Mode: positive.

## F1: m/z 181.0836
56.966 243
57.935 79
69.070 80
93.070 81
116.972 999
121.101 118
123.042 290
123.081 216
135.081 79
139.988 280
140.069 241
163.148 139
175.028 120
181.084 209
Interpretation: Ion formula probably C8H14NaO3+. Possibly formed in the source. Much of the strong signal is not assigned to this ion. It comes off at 6.8 min.

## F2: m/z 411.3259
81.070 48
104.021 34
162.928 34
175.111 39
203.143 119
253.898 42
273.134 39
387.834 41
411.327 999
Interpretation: Ion formula probably C28H43O2+. Confidence 0.71. It comes off at 7.2 min.
Peak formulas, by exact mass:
  81.070 = C6H9+
  175.111 = C12H15O+
  203.143 = C14H19O+
  411.327 = C28H43O2+ precursor
Structure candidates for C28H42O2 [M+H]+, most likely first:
  CC(=O)C(C)CCCC(C)C1CCC2C3C=CC4=CC(=O)CCC4(C)C3CCC12C: 0.17
  CC(C)CCCC(C)C1CCC2C3C=CC4=CC(=O)C5OC5(C)C4(C)C3CCC12C: 0.04
  none of these: 0.79

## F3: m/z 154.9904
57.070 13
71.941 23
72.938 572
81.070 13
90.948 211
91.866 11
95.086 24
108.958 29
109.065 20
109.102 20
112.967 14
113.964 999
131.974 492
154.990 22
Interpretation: Likely inorganic or metal-containing ion. Confidence 0.80. It comes off at 6.9 min.

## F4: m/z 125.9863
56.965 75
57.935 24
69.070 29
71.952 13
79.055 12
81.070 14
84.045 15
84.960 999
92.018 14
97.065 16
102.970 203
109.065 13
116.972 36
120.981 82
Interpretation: Likely calcium adduct ion: CaC3H4NO2+. Confidence 0.65. It comes off at 7.0 min.

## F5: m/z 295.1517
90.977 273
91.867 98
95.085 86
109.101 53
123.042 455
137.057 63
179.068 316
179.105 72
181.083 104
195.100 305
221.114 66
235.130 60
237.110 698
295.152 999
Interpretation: Likely formula C14H24O5 ([M+Na]+, ion C14H24NaO5+). Confidence 0.80. It comes off at 7.2 min.
Peak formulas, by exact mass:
  95.085 = C7H11+
  109.101 = C8H13+
  123.042 = C5H8NaO2+
  137.057 = C6H10NaO2+
  179.068 = C8H12NaO3+
  179.105 = C9H16NaO2+
  181.083 = C8H14NaO3+
  195.100 = C9H16NaO3+
  235.130 = C12H20NaO3+ (loss of C2H4O2)
  237.110 = C11H18NaO4+ (loss of C3H6O)
  295.152 = C14H24NaO5+ precursor
Structure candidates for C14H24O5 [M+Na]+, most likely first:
  CC(CC1COC(C)(C)O1)C1OC(C)(C)OC1C=O: 0.10
  CC=CC1OC(C)(C)OC1C(O)C1COC(C)(C)O1: 0.05
  none of these: 0.85

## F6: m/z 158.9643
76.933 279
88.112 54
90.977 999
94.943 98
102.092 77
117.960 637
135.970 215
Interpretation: Likely inorganic or metal-containing ion. Confidence 0.80. It comes off at 7.0 min.

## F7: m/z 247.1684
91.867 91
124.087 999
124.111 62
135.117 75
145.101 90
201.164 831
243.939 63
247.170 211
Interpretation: Ion formula probably C16H23O2+. It comes off at 7.2 min.

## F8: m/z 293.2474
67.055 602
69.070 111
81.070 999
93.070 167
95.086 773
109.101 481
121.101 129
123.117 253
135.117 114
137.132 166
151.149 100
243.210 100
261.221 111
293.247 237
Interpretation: A weak lead: FA 18:3 methyl ester, C19H32O2, [M+H]+. Confidence 0.58. It comes off at 7.2 min.
Peak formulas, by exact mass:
  67.055 = C5H7+
  69.070 = C5H9+
  81.070 = C6H9+
  93.070 = C7H9+
  95.086 = C7H11+
  109.101 = C8H13+
  121.101 = C9H13+
  123.117 = C9H15+
  135.117 = C10H15+
  137.132 = C10H17+
  151.149 = C11H19+
  243.210 = C18H27+ (loss of CH6O2)
  261.221 = C18H29O+ (loss of CH4O)
  293.247 = C19H33O2+ precursor

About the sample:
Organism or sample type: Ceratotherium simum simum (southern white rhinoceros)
Acquired on: Q Exactive
Preparation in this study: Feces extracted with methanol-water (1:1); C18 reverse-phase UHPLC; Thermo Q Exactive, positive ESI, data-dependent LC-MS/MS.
Sample metadata: sex: female; material: feces; extract: methanol-water (1:1); latitude and longitude as deposited: 32.88 N, 117.23 W; method: C18 reverse phase, positive ESI, Q Exactive; health: healthy; setting: zoo
Data set: SD Zoo - Rhino fecal samples 2019
Accession: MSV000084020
